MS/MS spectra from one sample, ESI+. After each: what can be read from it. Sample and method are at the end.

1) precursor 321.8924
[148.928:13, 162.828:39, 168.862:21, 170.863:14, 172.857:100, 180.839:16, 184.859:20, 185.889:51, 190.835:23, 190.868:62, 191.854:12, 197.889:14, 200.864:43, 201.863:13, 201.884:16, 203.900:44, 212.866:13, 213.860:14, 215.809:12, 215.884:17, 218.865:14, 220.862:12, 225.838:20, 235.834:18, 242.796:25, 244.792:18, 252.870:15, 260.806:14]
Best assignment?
Likely inorganic or metal-containing ion. tR 14.4 min.

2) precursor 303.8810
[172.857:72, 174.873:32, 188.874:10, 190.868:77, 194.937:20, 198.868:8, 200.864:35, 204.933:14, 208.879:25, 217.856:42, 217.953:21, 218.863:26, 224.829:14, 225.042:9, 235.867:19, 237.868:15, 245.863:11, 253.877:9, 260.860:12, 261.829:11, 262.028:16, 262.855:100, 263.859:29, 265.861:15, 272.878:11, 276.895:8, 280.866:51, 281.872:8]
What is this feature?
Likely inorganic or metal-containing ion. tR 14.5 min.

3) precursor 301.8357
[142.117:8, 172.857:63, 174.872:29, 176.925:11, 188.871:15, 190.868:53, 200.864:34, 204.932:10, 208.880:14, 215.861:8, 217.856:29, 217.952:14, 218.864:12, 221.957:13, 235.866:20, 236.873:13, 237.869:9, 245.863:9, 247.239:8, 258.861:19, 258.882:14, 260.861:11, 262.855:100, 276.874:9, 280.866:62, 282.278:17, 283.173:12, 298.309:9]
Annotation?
Likely inorganic or metal-containing ion. tR 14.5 min.

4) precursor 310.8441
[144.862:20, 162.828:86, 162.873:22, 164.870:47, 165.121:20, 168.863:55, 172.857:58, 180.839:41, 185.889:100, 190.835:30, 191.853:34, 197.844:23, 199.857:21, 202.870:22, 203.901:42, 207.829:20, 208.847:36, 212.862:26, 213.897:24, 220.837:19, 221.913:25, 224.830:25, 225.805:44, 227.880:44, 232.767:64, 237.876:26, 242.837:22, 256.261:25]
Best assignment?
Likely inorganic or metal-containing ion. A better scan would help confirm this. tR 14.6 min.

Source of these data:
Sample origin: Aspergillus niger
Acquired on: impact II
Study design: Aspergillus niger ATCC 1015 was grown in three different media (YPD, AF6 and EG:JM) to compare its metabolite profiles.
Sample metadata: medium: EG:JM; strain: ATCC 1015
Dataset: Aspergillus niger ATCC 1015 in different media
